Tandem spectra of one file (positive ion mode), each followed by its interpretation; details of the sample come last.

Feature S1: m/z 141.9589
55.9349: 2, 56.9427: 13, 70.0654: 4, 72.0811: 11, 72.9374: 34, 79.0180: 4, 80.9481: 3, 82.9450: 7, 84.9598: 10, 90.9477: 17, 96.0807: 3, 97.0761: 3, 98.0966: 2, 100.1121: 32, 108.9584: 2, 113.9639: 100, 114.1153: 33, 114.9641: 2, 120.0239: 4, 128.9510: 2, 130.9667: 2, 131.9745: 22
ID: Reads as inorganic or metal-containing ion. Confidence 0.80. Elutes at 0.4 min.

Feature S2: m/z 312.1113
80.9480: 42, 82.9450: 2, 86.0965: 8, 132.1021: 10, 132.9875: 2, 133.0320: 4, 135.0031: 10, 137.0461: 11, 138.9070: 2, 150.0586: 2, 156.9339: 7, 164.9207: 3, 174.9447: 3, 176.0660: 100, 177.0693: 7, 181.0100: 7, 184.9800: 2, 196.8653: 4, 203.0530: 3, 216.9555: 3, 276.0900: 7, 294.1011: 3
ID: Low-mass fragments fit 137.0461 C5H5N4O+, 132.1021 C6H14NO2+, 86.0965 C5H12N+. Elutes at 0.4 min.

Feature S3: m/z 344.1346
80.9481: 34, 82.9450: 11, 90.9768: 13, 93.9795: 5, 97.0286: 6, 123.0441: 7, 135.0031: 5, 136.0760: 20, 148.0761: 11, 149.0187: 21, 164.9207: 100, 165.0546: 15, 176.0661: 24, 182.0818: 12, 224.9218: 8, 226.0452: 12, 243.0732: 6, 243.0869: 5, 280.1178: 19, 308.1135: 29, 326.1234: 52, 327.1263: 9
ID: Composition C15H22NO8+; not identified further. Some main peaks are unassigned, so the spectrum may be mixed. Elutes at 0.4 min.

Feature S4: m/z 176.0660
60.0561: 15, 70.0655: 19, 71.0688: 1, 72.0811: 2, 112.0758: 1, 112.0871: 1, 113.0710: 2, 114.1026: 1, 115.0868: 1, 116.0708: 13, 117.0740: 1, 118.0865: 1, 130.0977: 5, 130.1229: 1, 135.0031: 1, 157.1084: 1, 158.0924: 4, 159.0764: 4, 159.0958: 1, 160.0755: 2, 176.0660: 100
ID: Low-mass fragments fit 113.0710 C5H9N2O+. Elutes at 0.4 min.

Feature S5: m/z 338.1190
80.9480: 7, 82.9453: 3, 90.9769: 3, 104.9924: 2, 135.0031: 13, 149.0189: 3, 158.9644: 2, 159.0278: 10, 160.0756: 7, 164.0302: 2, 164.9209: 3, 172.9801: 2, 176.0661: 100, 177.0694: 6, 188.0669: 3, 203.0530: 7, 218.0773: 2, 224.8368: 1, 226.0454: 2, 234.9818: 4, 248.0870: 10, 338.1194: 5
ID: Losses from the precursor: C6H10O5 to 176.0661. Low-mass fragments fit 160.0756 C10H10NO+. Elutes at 0.4 min.

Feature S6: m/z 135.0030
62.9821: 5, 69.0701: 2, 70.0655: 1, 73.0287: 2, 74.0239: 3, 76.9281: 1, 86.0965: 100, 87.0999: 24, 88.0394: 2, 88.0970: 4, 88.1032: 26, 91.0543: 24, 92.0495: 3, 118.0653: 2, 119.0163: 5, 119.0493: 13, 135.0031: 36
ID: Not annotated. Elutes at 0.4 min.

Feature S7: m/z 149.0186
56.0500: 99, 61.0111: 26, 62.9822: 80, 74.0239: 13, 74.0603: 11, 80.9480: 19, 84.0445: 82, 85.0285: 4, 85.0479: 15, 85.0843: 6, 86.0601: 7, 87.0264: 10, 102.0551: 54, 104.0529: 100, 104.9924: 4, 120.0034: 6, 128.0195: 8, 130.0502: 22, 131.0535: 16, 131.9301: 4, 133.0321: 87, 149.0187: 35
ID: Low-mass fragments fit 74.0239 C2H4NO2+. Elutes at 0.4 min.

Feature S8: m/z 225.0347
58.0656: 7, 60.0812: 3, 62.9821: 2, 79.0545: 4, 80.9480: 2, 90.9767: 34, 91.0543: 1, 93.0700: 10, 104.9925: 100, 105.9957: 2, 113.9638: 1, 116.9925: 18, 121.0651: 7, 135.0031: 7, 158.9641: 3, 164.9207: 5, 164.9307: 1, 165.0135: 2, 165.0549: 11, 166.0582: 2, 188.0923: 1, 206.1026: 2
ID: Low-mass fragments fit 121.0651 C8H9O+, 93.0700 C7H9+. Tentative formulas, best first: C7H14O4PS+ (score 0.23, explains 55%). Elutes at 0.4 min.

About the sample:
Organism: Homo sapiens
Instrument: Q Exactive
Material: serum
Data set: U19 T1000 Serum Untargeted Metabolomics
Repository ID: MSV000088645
